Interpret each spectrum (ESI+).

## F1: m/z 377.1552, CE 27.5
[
69.034; 0.26 (C4H5O+)
72.045; 0.08 (C3H6NO+)
74.024; 0.28 (C2H4NO2+)
81.034; 0.29 (C5H5O+)
82.029; 0.08 (C4H4NO+)
84.045; 0.09 (C4H6NO+)
88.040; 0.14 (C3H6NO2+)
96.045; 0.10 (C5H6NO+)
99.045; 0.17 (C5H7O2+)
99.056; 0.28 (C4H7N2O+)
100.040; 0.16 (C4H6NO2+)
114.055; 0.11 (C5H8NO2+)
118.050; 0.19 (C4H8NO3+)
130.050; 0.12 (C5H8NO3+)
141.066; 0.16 (C6H9N2O2+)
142.050; 0.21 (C6H8NO3+)
145.061; 0.10 (C5H9N2O3+)
146.045; 1.00 (C5H8NO4+)
157.061; 0.09 (C6H9N2O3+)
163.071; 0.67 (C5H11N2O4+)
175.071; 0.27 (C6H11N2O4+)
187.071; 0.08 (C7H11N2O4+)
188.055; 0.08 (C7H10NO5+)
205.082; 0.19 (C7H13N2O5+)
226.070; 0.10 (C10H12NO5+)
243.098; 0.23 (C10H15N2O5+)
261.108; 0.10 (C10H17N2O6+)
279.119; 0.10 (C10H19N2O7+ (C5H6O2 lost))
]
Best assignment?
Best ion formula, uncertain: C15H25N2O9+. Confidence 0.70.

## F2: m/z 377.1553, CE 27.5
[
68.050; 0.06 (C4H6N+)
69.034; 0.23 (C4H5O+)
72.045; 0.06 (C3H6NO+)
74.024; 0.22 (C2H4NO2+)
81.034; 0.33 (C5H5O+)
82.029; 0.08 (C4H4NO+)
84.045; 0.11 (C4H6NO+)
88.040; 0.17 (C3H6NO2+)
99.045; 0.20 (C5H7O2+)
99.056; 0.29 (C4H7N2O+)
100.040; 0.12 (C4H6NO2+)
114.055; 0.07 (C5H8NO2+)
118.050; 0.18 (C4H8NO3+)
130.050; 0.28 (C5H8NO3+)
141.066; 0.11 (C6H9N2O2+)
142.050; 0.13 (C6H8NO3+)
145.061; 0.12 (C5H9N2O3+)
146.045; 1.00 (C5H8NO4+)
157.060; 0.16 (C6H9N2O3+)
158.045; 0.06 (C6H8NO4+)
163.040; 0.08 (C9H7O3+)
163.071; 0.70 (C5H11N2O4+)
175.072; 0.53 (C6H11N2O4+)
188.055; 0.08 (C7H10NO5+)
205.082; 0.15 (C7H13N2O5+)
226.071; 0.13 (C10H12NO5+)
243.098; 0.19 (C10H15N2O5+)
261.108; 0.06 (C10H17N2O6+)
]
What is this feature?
Best ion formula, uncertain: C15H25N2O9+. Confidence 0.70.

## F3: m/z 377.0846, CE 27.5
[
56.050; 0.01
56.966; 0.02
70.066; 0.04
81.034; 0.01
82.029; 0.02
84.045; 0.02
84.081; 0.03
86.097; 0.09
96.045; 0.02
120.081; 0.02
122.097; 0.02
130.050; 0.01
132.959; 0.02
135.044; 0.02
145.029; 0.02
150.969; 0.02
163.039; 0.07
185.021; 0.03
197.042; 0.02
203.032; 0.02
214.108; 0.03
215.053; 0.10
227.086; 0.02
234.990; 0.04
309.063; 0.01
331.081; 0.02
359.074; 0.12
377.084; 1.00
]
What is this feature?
Losses from the precursor: H2O to 359.074. Small ions: 130.050 C5H8NO3+, 122.097 C8H12N+, 120.081 C8H10N+, 96.045 C5H6NO+, 81.034 C5H5O+. Often a marker: 120.081 (phenylalanine immonium); isomers are possible.

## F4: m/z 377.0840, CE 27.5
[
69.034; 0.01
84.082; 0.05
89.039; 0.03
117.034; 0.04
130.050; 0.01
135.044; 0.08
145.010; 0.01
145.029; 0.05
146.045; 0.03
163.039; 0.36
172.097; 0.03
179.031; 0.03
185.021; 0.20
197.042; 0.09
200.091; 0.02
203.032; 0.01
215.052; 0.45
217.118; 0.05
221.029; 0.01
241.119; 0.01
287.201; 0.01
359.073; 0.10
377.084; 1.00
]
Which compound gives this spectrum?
Losses from the precursor: H2O to 359.073. Small ions: 172.097 C8H14NO3+, 146.045 C5H8NO4+, 89.039 C7H5+.

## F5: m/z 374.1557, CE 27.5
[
67.043; 0.12
72.045; 0.03
74.024; 0.10 (C2H4NO2+)
80.050; 0.05 (C5H6N+)
82.066; 1.00 (C5H8N+)
84.045; 0.37 (C4H6NO+)
84.081; 0.05 (C5H10N+)
86.097; 0.03
99.056; 0.05 (C4H7N2O+)
100.040; 0.09 (C4H6NO2+)
100.076; 0.05 (C5H10NO+)
118.050; 0.08 (C4H8NO3+)
120.081; 0.03
128.034; 0.03
130.050; 0.29 (C5H8NO3+)
135.044; 0.03
138.055; 0.03
146.045; 0.13 (C5H8NO4+)
148.076; 0.06 (C9H10NO+)
163.039; 0.12 (C9H7O3+)
163.071; 0.09 (C5H11N2O4+)
184.060; 0.04
194.082; 0.11 (C10H12NO3+)
210.077; 0.08 (C10H12NO4+)
227.102; 0.10 (C10H15N2O4+)
229.083; 0.03
275.087; 0.19 (C10H15N2O7+ (C5H9NO lost))
356.145; 0.16 (C15H22N3O7+ (H2O lost))
]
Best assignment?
Ion C15H24N3O8+, likely [M+H]+ of C15H23N3O8; structure open. Confidence 0.72.

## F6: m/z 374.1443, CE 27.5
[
53.039; 0.03
55.019; 0.03
57.034; 0.03
61.029; 0.02
69.034; 0.14 (C4H5O+)
73.029; 0.02
81.034; 0.10 (C5H5O+)
85.029; 0.43 (C4H5O2+)
86.097; 0.03
87.008; 0.19 (C3H3O3+)
91.055; 1.00 (C7H7+)
97.029; 0.17 (C5H5O2+)
99.045; 0.05 (C5H7O2+)
105.019; 0.32 (C3H5O4+)
109.029; 0.13 (C6H5O2+)
127.039; 0.38 (C6H7O3+)
145.050; 0.18 (C6H9O4+)
159.029; 0.07 (C6H7O5+)
175.075; 0.02
189.040; 0.03
231.050; 0.10 (C9H11O7+)
249.061; 0.02
]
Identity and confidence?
[M+NH4]+ of C16H20O9; a weak lead is O=C(O)CC(=O)OCC1OC(OCc2ccccc2)C(O)C(O)C1O or something close to it. Class: Organooxygen compounds. Confidence 0.56.
Ranked candidates for C16H20O9 [M+NH4]+: 56% O=C(O)CC(=O)OCC1OC(OCc2ccccc2)C(O)C(O)C1O; 44% not listed

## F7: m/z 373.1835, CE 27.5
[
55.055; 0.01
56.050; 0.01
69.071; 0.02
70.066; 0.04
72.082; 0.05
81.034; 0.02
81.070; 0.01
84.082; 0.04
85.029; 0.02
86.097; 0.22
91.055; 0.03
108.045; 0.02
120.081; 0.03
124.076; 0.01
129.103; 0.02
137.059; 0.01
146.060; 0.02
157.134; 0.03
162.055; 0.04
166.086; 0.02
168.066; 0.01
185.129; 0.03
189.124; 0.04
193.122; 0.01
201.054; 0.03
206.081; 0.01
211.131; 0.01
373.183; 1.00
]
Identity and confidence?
Small ions: 168.066 C8H10NO3+, 166.086 C9H12NO2+, 157.134 C8H17N2O+, 129.103 C6H13N2O+, 124.076 C7H10NO+, 120.081 C8H10N+, 108.045 C6H6NO+, 91.055 C7H7+, 85.029 C4H5O2+. Often a marker: 91.055 (benzyl or tropylium); isomers are possible.

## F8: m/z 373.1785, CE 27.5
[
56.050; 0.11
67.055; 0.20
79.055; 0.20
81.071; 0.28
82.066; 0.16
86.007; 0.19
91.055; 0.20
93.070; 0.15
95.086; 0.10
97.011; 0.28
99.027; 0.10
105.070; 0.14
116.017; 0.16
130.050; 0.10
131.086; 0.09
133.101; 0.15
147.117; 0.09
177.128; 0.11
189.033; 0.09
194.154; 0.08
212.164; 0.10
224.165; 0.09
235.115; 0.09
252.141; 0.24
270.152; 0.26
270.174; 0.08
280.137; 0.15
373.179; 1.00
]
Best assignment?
Small ions: 147.117 C11H15+, 133.101 C10H13+, 131.086 C10H11+, 130.050 C5H8NO3+, 105.070 C8H9+, 95.086 C7H11+, 93.070 C7H9+, 91.055 C7H7+, 82.066 C5H8N+. Often a marker: 91.055 (benzyl or tropylium); isomers are possible.

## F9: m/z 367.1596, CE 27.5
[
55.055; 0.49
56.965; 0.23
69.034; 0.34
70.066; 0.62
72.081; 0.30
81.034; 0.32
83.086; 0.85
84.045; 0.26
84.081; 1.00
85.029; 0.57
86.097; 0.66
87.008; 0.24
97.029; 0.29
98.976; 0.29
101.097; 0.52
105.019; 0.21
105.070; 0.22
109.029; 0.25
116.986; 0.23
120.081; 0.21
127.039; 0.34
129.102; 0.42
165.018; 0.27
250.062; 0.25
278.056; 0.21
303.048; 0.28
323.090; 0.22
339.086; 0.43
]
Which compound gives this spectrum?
Small ions: 129.102 C6H13N2O+, 127.039 C6H7O3+, 120.081 C8H10N+, 109.029 C6H5O2+, 105.070 C8H9+, 105.019 C3H5O4+, 97.029 C5H5O2+, 87.008 C3H3O3+, 86.097 C5H12N+, 85.029 C4H5O2+, 84.045 C4H6NO+. Often a marker: 120.081 (phenylalanine immonium), 86.097 (leucine or isoleucine immonium), 84.045 (glutamate or glutamine fragment); isomers are possible.

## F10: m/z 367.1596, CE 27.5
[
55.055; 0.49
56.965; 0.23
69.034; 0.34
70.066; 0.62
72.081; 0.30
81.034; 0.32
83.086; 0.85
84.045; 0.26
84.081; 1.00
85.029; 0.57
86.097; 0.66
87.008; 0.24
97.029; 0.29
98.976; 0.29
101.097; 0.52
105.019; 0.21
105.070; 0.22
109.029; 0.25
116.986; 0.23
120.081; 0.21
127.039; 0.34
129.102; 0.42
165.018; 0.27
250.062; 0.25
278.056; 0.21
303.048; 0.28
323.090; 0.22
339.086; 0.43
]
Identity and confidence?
Small ions: 129.102 C6H13N2O+, 127.039 C6H7O3+, 120.081 C8H10N+, 109.029 C6H5O2+, 105.070 C8H9+, 105.019 C3H5O4+, 97.029 C5H5O2+, 87.008 C3H3O3+, 86.097 C5H12N+, 85.029 C4H5O2+, 84.045 C4H6NO+. Often a marker: 120.081 (phenylalanine immonium), 86.097 (leucine or isoleucine immonium), 84.045 (glutamate or glutamine fragment); isomers are possible.

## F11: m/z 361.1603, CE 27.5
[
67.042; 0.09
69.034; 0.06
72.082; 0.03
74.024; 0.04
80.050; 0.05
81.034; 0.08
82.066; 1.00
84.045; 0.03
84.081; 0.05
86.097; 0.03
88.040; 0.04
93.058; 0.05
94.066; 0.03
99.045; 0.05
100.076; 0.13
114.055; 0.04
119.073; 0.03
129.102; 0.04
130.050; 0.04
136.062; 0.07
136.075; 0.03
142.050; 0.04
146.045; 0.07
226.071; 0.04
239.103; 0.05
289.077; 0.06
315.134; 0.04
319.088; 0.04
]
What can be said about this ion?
Small ions: 146.045 C5H8NO4+, 136.062 C5H6N5+, 100.076 C5H10NO+.

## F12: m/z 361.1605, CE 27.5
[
72.045; 0.06 (C3H6NO+)
74.024; 0.23 (C2H4NO2+)
81.034; 0.22 (C5H5O+)
82.030; 0.07 (C4H4NO+)
82.066; 0.10 (C5H8N+)
83.050; 0.32 (C5H7O+)
84.045; 0.09 (C4H6NO+)
86.097; 0.09 (C5H12N+)
88.040; 0.18 (C3H6NO2+)
99.056; 0.31 (C4H7N2O+)
100.040; 0.17 (C4H6NO2+)
111.055; 0.06 (C5H7N2O+)
114.055; 0.07 (C5H8NO2+)
117.066; 0.07 (C4H9N2O2+)
118.050; 0.14 (C4H8NO3+)
130.050; 0.20 (C5H8NO3+)
141.066; 0.08 (C6H9N2O2+)
142.050; 0.13 (C6H8NO3+)
145.061; 0.11 (C5H9N2O3+)
146.045; 1.00 (C5H8NO4+)
157.061; 0.12 (C6H9N2O3+)
158.045; 0.05 (C6H8NO4+)
163.071; 0.62 (C5H11N2O4+)
175.072; 0.39 (C6H11N2O4+)
188.055; 0.09 (C7H10NO5+)
205.082; 0.09 (C7H13N2O5+)
226.071; 0.20 (C10H12NO5+)
243.098; 0.16 (C10H15N2O5+)
]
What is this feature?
Best ion formula, uncertain: C15H25N2O8+. Confidence 0.55.

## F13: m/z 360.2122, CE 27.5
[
55.055; 0.09 (C4H7+)
56.050; 0.05 (C3H6N+)
69.071; 0.05 (C5H9+)
70.066; 0.11 (C4H8N+)
72.082; 0.97 (C4H10N+)
73.085; 0.03
84.045; 0.46 (C4H6NO+)
84.081; 0.07 (C5H10N+)
85.029; 0.04
86.097; 1.00 (C5H12N+)
98.976; 0.04
102.055; 0.23 (C4H8NO2+)
110.097; 0.03
116.986; 0.03
118.087; 0.09 (C5H12NO2+)
129.102; 0.03
132.102; 0.52 (C6H14NO2+)
138.091; 0.16 (C8H12NO+)
156.102; 0.12 (C8H14NO2+)
163.039; 0.04
183.113; 0.43 (C9H15N2O2+)
197.128; 0.05 (C10H17N2O2+)
201.123; 0.49 (C9H17N2O3+)
211.107; 0.10 (C10H15N2O3+)
215.139; 0.14 (C10H19N2O3+)
229.118; 0.16 (C10H17N2O4+)
243.133; 0.08
293.091; 0.07
]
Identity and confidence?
[M+H]+ of C16H29N3O6; a weak lead is Glu-Val-Leu, CC(C)CC(NC(=O)C(NC(=O)C(N)CCC(=O)O)C(C)C)C(=O)O or something close to it. Confidence 0.52.
Ranked candidates for C16H29N3O6 [M+H]+: 30% Glu-Val-Ile, CCC(C)C(NC(=O)C(NC(=O)C(N)CCC(=O)O)C(C)C)C(=O)O; 10% Glu-Val-Leu, CC(C)CC(NC(=O)C(NC(=O)C(N)CCC(=O)O)C(C)C)C(=O)O; 60% not listed

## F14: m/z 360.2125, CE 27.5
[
73.029; 0.05 (C3H5O2+)
86.097; 0.79 (C5H12N+)
88.040; 0.10 (C3H6NO2+)
96.081; 0.03
98.024; 0.04 (C4H4NO2+)
100.040; 0.05 (C4H6NO2+)
113.108; 0.03
132.102; 0.08 (C6H14NO2+)
138.091; 0.05 (C8H12NO+)
141.102; 0.11 (C7H13N2O+)
156.102; 0.11 (C8H14NO2+)
183.113; 0.07 (C9H15N2O2+)
184.097; 0.04
201.123; 1.00 (C9H17N2O3+)
229.118; 0.19 (C10H17N2O4+)
245.186; 0.02
]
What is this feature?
[M+H]+ of C16H29N3O6; a weak lead is Asp-Leu-Ile, CCC(C)C(NC(=O)C(CC(C)C)NC(=O)C(N)CC(=O)O)C(=O)O or something close to it. Class: Polypeptides. Confidence 0.51.

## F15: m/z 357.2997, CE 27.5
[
55.055; 0.71 (C4H7+)
57.034; 0.17 (C3H5O+)
57.071; 0.40 (C4H9+)
67.055; 0.78 (C5H7+)
69.071; 1.00 (C5H9+)
69.915; 0.20
71.086; 0.30 (C5H11+)
79.055; 0.46 (C6H7+)
81.071; 0.82 (C6H9+)
83.086; 0.67 (C6H11+)
85.102; 0.14 (C6H13+)
93.070; 0.63 (C7H9+)
95.086; 0.82 (C7H11+)
97.065; 0.27 (C6H9O+)
97.102; 0.49 (C7H13+)
107.086; 0.56 (C8H11+)
109.101; 0.39 (C8H13+)
111.081; 0.16 (C7H11O+)
111.117; 0.16 (C8H15+)
121.101; 0.98 (C9H13+)
123.117; 0.18 (C9H15+)
135.117; 0.62 (C10H15+)
137.133; 0.11 (C10H17+)
149.133; 0.36 (C11H17+)
163.148; 0.10 (C12H19+)
247.242; 0.81 (C18H31+)
265.252; 0.63 (C18H33O+ (C3H8O3 lost))
339.289; 0.33 (C21H39O3+ (H2O lost))
]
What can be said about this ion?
A weak lead: MG 18:1, C21H40O4, [M+H]+. Confidence 0.51.

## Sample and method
Source given for the study: Hemerocallis fulva
Instrument: Q Exactive
Data set: Reference metabolome of Hemerocallis fulva, several tissues, redundant spectra removed
